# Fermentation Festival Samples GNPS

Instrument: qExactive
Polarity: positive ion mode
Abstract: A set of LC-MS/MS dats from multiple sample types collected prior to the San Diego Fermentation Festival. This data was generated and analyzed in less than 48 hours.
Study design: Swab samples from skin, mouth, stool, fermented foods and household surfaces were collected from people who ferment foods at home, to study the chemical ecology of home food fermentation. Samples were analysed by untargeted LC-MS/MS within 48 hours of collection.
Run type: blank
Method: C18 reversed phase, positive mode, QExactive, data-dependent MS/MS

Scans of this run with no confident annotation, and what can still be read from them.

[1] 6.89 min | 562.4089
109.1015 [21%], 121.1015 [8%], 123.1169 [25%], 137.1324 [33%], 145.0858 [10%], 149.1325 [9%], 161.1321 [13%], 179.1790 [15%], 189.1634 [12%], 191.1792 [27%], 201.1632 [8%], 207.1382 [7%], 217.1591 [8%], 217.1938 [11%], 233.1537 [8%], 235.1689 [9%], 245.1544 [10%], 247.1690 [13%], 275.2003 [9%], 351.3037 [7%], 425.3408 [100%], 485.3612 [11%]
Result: Fragments with one fitting formula: 161.1321 C12H17+, 149.1325 C11H17+, 145.0858 C7H13O3+, 137.1324 C10H17+, 123.1169 C9H15+, 109.1015 C8H13+.

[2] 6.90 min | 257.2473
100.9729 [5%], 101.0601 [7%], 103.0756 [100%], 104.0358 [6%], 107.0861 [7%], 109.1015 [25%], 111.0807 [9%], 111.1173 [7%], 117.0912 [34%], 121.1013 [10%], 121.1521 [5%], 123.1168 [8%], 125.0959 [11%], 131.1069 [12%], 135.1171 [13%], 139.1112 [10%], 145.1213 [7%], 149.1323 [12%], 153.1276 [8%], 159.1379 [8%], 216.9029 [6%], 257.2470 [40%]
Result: Fragments with one fitting formula: 159.1379 C9H19O2+, 131.1069 C7H15O2+, 117.0912 C6H13O2+, 111.1173 C8H15+, 103.0756 C5H11O2+, 101.0601 C5H9O2+.

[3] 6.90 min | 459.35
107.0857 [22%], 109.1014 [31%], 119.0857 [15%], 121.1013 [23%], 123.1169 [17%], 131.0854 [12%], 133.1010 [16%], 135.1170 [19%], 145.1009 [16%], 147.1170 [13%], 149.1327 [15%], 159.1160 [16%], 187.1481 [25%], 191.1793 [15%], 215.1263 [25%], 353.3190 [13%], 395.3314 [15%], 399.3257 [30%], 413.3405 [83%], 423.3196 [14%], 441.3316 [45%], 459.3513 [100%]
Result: Fragments with one fitting formula: 159.1160 C12H15+, 149.1327 C11H17+, 147.1170 C11H15+, 145.1009 C11H13+, 135.1170 C10H15+, 133.1010 C10H13+, 131.0854 C10H11+, 123.1169 C9H15+, 119.0857 C9H11+, 109.1014 C8H13+, 107.0857 C8H11+.

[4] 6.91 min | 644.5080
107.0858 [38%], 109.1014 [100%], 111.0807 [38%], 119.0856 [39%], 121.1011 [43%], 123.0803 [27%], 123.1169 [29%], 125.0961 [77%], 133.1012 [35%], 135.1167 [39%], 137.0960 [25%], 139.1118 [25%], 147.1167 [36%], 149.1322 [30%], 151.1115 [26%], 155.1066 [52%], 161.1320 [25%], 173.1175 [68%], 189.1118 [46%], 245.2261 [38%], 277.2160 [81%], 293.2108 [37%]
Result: Fragments with one fitting formula: 173.1175 C9H17O3+, 161.1320 C12H17+, 155.1066 C9H15O2+, 149.1322 C11H17+, 147.1167 C11H15+, 139.1118 C9H15O+, 137.0960 C9H13O+, 135.1167 C10H15+, 133.1012 C10H13+, 125.0961 C8H13O+, 123.1169 C9H15+, 119.0856 C9H11+, 111.0807 C7H11O+, 109.1014 C8H13+, 107.0858 C8H11+.

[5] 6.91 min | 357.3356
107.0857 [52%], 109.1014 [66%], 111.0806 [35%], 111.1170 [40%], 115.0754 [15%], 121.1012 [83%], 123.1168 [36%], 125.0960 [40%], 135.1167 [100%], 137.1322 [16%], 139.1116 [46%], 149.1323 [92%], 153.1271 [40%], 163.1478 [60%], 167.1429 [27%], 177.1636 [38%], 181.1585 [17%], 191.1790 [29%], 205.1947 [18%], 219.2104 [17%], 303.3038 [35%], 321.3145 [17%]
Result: Fragments with one fitting formula: 149.1323 C11H17+, 137.1322 C10H17+, 135.1167 C10H15+, 125.0960 C8H13O+, 123.1168 C9H15+, 115.0754 C6H11O2+, 111.1170 C8H15+, 111.0806 C7H11O+, 109.1014 C8H13+, 107.0857 C8H11+.

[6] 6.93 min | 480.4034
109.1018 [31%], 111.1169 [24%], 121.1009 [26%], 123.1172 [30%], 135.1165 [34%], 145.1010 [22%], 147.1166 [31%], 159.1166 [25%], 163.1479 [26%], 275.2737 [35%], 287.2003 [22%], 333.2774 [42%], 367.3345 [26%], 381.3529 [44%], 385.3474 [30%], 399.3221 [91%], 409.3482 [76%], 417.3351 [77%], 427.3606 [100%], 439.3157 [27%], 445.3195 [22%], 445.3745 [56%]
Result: Fragments with one fitting formula: 163.1479 C12H19+, 159.1166 C12H15+, 147.1166 C11H15+, 145.1010 C11H13+, 135.1165 C10H15+, 123.1172 C9H15+, 111.1169 C8H15+, 109.1018 C8H13+.

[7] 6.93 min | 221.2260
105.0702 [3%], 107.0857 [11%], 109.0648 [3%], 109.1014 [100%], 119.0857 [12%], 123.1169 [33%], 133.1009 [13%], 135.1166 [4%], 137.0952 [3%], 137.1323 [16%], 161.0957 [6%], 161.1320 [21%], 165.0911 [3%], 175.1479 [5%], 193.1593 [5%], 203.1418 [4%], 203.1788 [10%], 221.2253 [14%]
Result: Fragments with one fitting formula: 137.1323 C10H17+, 123.1169 C9H15+, 109.1014 C8H13+, 107.0857 C8H11+.

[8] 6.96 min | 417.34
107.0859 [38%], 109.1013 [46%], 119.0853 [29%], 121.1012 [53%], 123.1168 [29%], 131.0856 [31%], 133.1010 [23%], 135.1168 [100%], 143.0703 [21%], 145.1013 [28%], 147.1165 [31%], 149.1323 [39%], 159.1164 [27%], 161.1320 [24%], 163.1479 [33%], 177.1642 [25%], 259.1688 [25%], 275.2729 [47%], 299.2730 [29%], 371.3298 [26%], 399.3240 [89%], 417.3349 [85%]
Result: Fragments with one fitting formula: 163.1479 C12H19+, 161.1320 C12H17+, 159.1164 C12H15+, 149.1323 C11H17+, 147.1165 C11H15+, 145.1013 C11H13+, 143.0703 C7H11O3+, 135.1168 C10H15+, 133.1010 C10H13+, 131.0856 C10H11+, 123.1168 C9H15+, 119.0853 C9H11+, 109.1013 C8H13+, 107.0859 C8H11+.

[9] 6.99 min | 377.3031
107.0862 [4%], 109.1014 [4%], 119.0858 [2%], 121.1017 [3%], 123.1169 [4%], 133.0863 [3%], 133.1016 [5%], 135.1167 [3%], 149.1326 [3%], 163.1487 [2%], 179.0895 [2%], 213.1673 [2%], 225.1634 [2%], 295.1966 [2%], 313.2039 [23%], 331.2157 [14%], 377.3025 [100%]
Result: Fragments with one fitting formula: 163.1487 C12H19+, 149.1326 C11H17+, 135.1167 C10H15+, 133.1016 C10H13+, 133.0863 C6H13O3+, 123.1169 C9H15+, 119.0858 C9H11+, 109.1014 C8H13+, 107.0862 C8H11+.

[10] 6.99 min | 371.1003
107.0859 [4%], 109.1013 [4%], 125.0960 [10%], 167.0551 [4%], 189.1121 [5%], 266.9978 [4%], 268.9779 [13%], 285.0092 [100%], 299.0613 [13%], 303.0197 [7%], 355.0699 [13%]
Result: Reads as siloxane background ion.

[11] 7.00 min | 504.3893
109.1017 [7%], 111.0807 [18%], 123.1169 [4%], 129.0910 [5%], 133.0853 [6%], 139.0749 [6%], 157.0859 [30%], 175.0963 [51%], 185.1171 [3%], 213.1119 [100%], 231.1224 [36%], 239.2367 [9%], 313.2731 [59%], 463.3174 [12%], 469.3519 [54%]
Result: Fragments with one fitting formula: 157.0859 C8H13O3+, 129.0910 C7H13O2+, 111.0807 C7H11O+, 109.1017 C8H13+.

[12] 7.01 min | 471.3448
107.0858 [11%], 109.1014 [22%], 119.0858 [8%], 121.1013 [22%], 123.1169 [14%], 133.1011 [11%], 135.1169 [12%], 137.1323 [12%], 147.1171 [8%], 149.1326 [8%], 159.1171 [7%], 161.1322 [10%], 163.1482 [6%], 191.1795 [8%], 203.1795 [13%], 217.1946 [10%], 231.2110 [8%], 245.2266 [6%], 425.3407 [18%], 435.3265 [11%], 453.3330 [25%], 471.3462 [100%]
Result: Fragments with one fitting formula: 163.1482 C12H19+, 161.1322 C12H17+, 159.1171 C12H15+, 149.1326 C11H17+, 147.1171 C11H15+, 137.1323 C10H17+, 135.1169 C10H15+, 133.1011 C10H13+, 123.1169 C9H15+, 119.0858 C9H11+, 109.1014 C8H13+, 107.0858 C8H11+.

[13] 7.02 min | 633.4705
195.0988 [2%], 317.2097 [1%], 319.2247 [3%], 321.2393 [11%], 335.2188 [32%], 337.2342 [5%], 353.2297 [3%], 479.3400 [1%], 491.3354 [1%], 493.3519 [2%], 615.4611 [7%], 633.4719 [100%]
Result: No confident match or formula.

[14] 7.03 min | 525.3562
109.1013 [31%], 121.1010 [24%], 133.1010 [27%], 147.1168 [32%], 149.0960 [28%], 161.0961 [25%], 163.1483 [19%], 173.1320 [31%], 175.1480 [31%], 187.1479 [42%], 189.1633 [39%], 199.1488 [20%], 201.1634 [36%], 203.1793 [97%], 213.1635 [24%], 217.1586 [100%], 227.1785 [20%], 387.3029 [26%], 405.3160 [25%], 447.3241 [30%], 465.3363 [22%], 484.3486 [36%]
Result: Fragments with one fitting formula: 173.1320 C13H17+, 163.1483 C12H19+, 147.1168 C11H15+, 133.1010 C10H13+, 109.1013 C8H13+.

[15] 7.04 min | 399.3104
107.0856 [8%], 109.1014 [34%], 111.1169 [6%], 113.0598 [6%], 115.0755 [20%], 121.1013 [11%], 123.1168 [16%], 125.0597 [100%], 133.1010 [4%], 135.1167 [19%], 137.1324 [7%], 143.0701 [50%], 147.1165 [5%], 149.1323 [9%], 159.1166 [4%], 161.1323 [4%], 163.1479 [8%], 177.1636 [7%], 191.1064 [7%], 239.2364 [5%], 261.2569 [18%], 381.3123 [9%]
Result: Fragments with one fitting formula: 163.1479 C12H19+, 149.1323 C11H17+, 137.1324 C10H17+, 135.1167 C10H15+, 125.0597 C7H9O2+, 123.1168 C9H15+, 115.0755 C6H11O2+, 113.0598 C6H9O2+, 111.1169 C8H15+, 109.1014 C8H13+, 107.0856 C8H11+.

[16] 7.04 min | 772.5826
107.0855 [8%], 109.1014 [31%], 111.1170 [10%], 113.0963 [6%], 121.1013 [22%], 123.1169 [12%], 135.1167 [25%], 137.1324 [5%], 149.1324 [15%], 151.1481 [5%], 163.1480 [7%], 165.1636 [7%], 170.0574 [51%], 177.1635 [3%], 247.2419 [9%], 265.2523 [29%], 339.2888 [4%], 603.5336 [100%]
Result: Fragments with one fitting formula: 165.1636 C12H21+, 163.1480 C12H19+, 151.1481 C11H19+, 149.1324 C11H17+, 135.1167 C10H15+, 123.1169 C9H15+, 113.0963 C7H13O+, 111.1170 C8H15+, 109.1014 C8H13+, 107.0855 C8H11+.

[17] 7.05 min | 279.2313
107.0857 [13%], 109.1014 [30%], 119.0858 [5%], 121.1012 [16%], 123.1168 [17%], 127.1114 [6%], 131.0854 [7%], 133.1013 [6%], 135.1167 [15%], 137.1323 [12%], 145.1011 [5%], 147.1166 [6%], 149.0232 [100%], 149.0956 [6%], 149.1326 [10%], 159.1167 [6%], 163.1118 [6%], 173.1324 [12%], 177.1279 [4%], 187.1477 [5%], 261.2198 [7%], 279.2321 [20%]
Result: Fragments with one fitting formula: 163.1118 C11H15O+, 149.1326 C11H17+, 147.1166 C11H15+, 137.1323 C10H17+, 135.1167 C10H15+, 133.1013 C10H13+, 123.1168 C9H15+, 109.1014 C8H13+, 107.0857 C8H11+.

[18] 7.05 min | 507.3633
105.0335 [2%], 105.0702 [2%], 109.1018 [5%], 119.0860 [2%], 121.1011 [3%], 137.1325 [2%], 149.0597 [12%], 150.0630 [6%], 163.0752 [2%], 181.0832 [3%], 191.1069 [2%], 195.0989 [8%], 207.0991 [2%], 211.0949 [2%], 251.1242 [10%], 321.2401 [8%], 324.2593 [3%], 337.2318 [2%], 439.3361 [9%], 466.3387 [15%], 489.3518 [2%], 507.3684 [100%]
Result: Fragments with one fitting formula: 137.1325 C10H17+, 119.0860 C9H11+, 109.1018 C8H13+, 105.0702 C8H9+.

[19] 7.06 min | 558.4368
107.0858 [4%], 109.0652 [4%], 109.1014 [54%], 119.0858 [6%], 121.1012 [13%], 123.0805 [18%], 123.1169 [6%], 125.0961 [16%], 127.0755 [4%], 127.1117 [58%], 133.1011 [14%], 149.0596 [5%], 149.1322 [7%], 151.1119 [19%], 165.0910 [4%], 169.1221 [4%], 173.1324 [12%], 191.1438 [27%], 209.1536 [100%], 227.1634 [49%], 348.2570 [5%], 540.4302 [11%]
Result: Fragments with one fitting formula: 173.1324 C13H17+, 151.1119 C10H15O+, 149.1322 C11H17+, 133.1011 C10H13+, 127.1117 C8H15O+, 125.0961 C8H13O+, 123.1169 C9H15+, 123.0805 C8H11O+, 119.0858 C9H11+, 109.1014 C8H13+.

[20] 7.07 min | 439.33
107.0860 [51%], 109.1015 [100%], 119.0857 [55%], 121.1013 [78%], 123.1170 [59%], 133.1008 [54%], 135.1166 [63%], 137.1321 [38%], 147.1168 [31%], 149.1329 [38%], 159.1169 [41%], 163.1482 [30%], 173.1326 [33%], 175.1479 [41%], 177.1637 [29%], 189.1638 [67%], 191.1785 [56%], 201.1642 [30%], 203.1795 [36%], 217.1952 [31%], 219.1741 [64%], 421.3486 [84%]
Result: Fragments with one fitting formula: 173.1326 C13H17+, 163.1482 C12H19+, 159.1169 C12H15+, 149.1329 C11H17+, 147.1168 C11H15+, 137.1321 C10H17+, 135.1166 C10H15+, 133.1008 C10H13+, 123.1170 C9H15+, 119.0857 C9H11+, 109.1015 C8H13+, 107.0860 C8H11+.

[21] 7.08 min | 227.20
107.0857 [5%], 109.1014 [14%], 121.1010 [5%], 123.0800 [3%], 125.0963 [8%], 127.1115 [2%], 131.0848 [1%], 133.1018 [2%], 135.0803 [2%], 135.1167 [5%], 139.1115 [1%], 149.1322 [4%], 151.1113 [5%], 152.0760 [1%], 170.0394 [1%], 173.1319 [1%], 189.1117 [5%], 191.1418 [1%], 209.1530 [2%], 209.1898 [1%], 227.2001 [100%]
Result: Fragments with one fitting formula: 125.0963 C8H13O+, 109.1014 C8H13+.

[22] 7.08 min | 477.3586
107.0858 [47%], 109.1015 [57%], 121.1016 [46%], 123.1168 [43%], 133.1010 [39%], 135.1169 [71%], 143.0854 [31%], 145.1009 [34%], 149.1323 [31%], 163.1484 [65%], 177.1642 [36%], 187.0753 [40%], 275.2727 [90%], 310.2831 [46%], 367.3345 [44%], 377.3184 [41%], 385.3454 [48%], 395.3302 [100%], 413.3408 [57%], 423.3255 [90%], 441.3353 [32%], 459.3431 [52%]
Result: Fragments with one fitting formula: 163.1484 C12H19+, 149.1323 C11H17+, 145.1009 C11H13+, 143.0854 C11H11+, 135.1169 C10H15+, 133.1010 C10H13+, 123.1168 C9H15+, 109.1015 C8H13+, 107.0858 C8H11+.
